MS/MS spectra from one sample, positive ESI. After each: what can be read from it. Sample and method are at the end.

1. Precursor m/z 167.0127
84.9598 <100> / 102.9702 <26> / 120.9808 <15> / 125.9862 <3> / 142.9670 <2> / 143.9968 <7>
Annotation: Likely inorganic or metal-containing ion. Retention 6.2 min.

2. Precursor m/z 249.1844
57.0703 <18> C4H9+ (piece *C(C)(C)C) / 84.9595 <2> / 137.0597 <7> C8H9O2+ / 149.1603 <2> / 193.1223 <65> C12H17O2+ (piece *c1cc(C(C)=O)cc(C(C)(C)C)c1O) / 194.1265 <2> / 249.1847 <100> C16H25O2+ (precursor)
Annotation: Likely 3',5'-Bis(tert-butyl)-4'-hydroxyacetophenone, CC(=O)c1cc(C(C)(C)C)c(O)c(C(C)(C)C)c1 (C16H24O2, [M+H]+). Retention 6.2 min.
Ranked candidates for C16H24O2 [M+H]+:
- 3',5'-Bis(tert-butyl)-4'-hydroxyacetophenone, CC(=O)c1cc(C(C)(C)C)c(O)c(C(C)(C)C)c1 (76%)
- 1-(3,5-ditert-butyl-2-hydroxyphenyl)ethanone, CC(=O)c1cc(C(C)(C)C)cc(C(C)(C)C)c1O (3%)
- 7-tert-butyl-2,2,8-trimethyl-3,4-dihydrochromen-6-ol, Cc1c2c(cc(O)c1C(C)(C)C)CCC(C)(C)O2 (3%)
- none of these (18%)

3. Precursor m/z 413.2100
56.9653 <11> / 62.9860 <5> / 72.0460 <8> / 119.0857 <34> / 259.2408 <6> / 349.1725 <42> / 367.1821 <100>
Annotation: By mass alone: 119.0857 C9H11+. Tentative formulas, best first: C20H33N2O5S+ (score 0.16, explains 75%). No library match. Retention 6.4 min.

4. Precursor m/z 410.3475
57.0704 <45> C4H9+ / 71.0859 <38> C5H11+ / 73.9731 <4> / 84.0681 <4> / 85.1012 <58> C6H13+ / 89.0597 <100> / 92.0753 <5> / 97.1009 <5> C7H13+ / 133.0862 <77> / 134.0905 <6> / 177.1123 <6> / 237.2414 <5> / 239.1485 <45> C10H23O6+ / 393.3219 <46> C21H45O6+ loss of NH3
Annotation: Tentatively 2-[2-[2-[2-(2-undecoxyethoxy)ethoxy]ethoxy]ethoxy]ethanol, CCCCCCCCCCCOCCOCCOCCOCCOCCO or a related isomer (C21H44O6, [M+NH4]+). Likely class: Organooxygen compounds. Retention 6.2 min.
Ranked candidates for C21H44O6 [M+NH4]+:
- 2-[2-[2-[2-(2-undecoxyethoxy)ethoxy]ethoxy]ethoxy]ethanol, CCCCCCCCCCCOCCOCCOCCOCCOCCO (58%)
- CC(C)CCCCCCCCOCCOCCOCCOCCOCCO (6%)
- CCCCCCCC(C)CCOCCOCCOCCOCCOCCO (5%)
- CCC(C)CCCCCCCOCCOCCOCCOCCOCCO (5%)
- none of these (26%)

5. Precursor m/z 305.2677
51.9260 <5> / 57.0704 <76> C4H9+ / 71.0858 <82> C5H11+ / 81.0699 <6> C6H9+ / 84.9598 <34> / 85.1012 <55> C6H13+ / 89.0598 <100> / 90.9767 <22> / 91.8861 <6> / 99.1166 <9> C7H15+ / 107.0707 <6> C4H11O3+ / 117.1448 <5> / 118.0847 <6> / 133.0860 <31> / 151.0965 <42> C6H15O4+ / 258.8818 <11> / 298.2818 <6>
Annotation: Tentatively 2-[2-(2-undecoxyethoxy)ethoxy]ethanol, CCCCCCCCCCCOCCOCCOCCO or a related isomer (C17H36O4, [M+H]+). Likely class: Organooxygen compounds. Retention 6.3 min.
Ranked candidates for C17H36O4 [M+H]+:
- 2-[2-(2-undecoxyethoxy)ethoxy]ethanol, CCCCCCCCCCCOCCOCCOCCO (69%)
- 2-[2-[2-(2-methyldecoxy)ethoxy]ethoxy]ethanol, CCCCCCCCC(C)COCCOCCOCCO (4%)
- none of these (27%)

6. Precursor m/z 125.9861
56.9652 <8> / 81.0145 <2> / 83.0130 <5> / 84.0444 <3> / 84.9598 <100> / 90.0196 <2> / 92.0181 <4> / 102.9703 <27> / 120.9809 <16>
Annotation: Probably not a sample metabolite as such: calcium adduct ion, CaC3H4NO2+. Retention 6.2 min.

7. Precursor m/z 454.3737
57.0703 <46> C4H9+ / 71.0859 <39> C5H11+ / 85.1012 <45> C6H13+ / 89.0597 <100> C4H9O2+ / 90.0632 <4> / 133.0860 <61> C6H13O3+ / 177.1124 <24> C8H17O4+ / 283.1748 <27> C12H27O7+ / 288.9445 <5> / 350.0596 <5> / 367.1826 <36> / 437.3473 <23> C23H49O7+ loss of NH3
Annotation: Tentatively CCCCCCCCCCCOCCOCCOCCOCCOCCOCCO or a related isomer (C23H48O7, [M+NH4]+). Likely class: Organooxygen compounds. Retention 6.2 min.
Ranked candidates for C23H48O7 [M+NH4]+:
- CCCCCCCCCCCOCCOCCOCCOCCOCCOCCO (66%)
- none of these (34%)

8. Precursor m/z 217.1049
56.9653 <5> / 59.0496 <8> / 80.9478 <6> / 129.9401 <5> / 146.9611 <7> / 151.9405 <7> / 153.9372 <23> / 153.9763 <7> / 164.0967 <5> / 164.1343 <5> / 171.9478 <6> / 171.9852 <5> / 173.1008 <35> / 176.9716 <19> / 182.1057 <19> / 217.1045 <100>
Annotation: Likely inorganic or metal-containing ion. A better scan would help confirm this. Retention 6.4 min.

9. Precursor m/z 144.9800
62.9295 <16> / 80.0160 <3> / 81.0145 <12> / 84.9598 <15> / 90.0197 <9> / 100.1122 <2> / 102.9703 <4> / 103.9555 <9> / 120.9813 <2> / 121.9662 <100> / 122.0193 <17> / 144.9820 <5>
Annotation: Likely inorganic or metal-containing ion. A better scan would help confirm this. Retention 6.3 min.

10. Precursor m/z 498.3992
52.9106 <6> / 57.0704 <37> C4H9+ / 71.0858 <15> C5H11+ / 79.8797 <5> / 85.1012 <42> C6H13+ / 89.0597 <100> C4H9O2+ / 97.1011 <10> C7H13+ / 110.9799 <6> / 133.0861 <64> C6H13O3+ / 177.1126 <8> C8H17O4+ / 481.3740 <13> C25H53O8+ loss of NH3
Annotation: Tentatively CCCCCCCCCCCOCCOCCOCCOCCOCCOCCOCCO or a related isomer (C25H52O8, [M+NH4]+). Likely class: Organooxygen compounds. Retention 6.2 min.
Ranked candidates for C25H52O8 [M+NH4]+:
- CCCCCCCCCCCOCCOCCOCCOCCOCCOCCOCCO (69%)
- none of these (31%)

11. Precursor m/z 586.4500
57.0703 <30> C4H9+ / 71.0857 <26> C5H11+ / 83.0859 <6> C6H11+ / 85.1013 <36> C6H13+ / 89.0596 <100> C4H9O2+ / 99.1165 <7> C7H15+ / 133.0860 <61> C6H13O3+ / 177.1118 <11> C8H17O4+ / 305.6973 <7> / 534.3622 <6>
Annotation: Tentatively CCCCCCCCCCCOCCOCCOCCOCCOCCOCCOCCOCCOCCO or a related isomer (C29H60O10, [M+NH4]+). Likely class: Organooxygen compounds. Retention 6.2 min.
Ranked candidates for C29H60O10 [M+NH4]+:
- CCCCCCCCCCCOCCOCCOCCOCCOCCOCCOCCOCCOCCO (53%)
- none of these (47%)

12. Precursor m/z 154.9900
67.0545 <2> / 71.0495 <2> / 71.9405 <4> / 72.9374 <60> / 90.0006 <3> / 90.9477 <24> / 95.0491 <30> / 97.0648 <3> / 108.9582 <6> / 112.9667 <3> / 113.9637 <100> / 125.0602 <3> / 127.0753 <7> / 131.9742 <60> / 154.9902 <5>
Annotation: Likely inorganic or metal-containing ion. Retention 6.3 min.

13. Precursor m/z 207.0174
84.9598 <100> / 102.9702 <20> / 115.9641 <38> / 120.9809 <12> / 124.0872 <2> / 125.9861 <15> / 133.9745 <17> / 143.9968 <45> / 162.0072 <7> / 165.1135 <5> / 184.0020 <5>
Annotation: Likely inorganic or metal-containing ion. Retention 6.4 min.

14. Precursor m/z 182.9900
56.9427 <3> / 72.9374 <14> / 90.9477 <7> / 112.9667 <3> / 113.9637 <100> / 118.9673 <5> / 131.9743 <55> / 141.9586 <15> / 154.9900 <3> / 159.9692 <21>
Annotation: Likely inorganic or metal-containing ion. Retention 6.3 min.

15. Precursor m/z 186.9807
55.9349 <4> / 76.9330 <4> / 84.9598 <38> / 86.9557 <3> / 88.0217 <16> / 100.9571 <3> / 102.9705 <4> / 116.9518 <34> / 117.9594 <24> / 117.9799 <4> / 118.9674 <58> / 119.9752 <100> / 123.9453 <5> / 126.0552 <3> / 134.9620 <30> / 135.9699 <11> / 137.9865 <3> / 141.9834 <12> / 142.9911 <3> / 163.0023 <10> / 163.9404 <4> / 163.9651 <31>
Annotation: Likely inorganic or metal-containing ion. Retention 6.3 min.

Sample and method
Species: Homo sapiens
Mass spectrometer: Q Exactive
Preparation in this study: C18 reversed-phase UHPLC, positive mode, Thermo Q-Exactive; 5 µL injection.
Time: 16:00
Method: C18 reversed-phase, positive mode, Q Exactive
Title: SEED - - part 1 Jan 2018
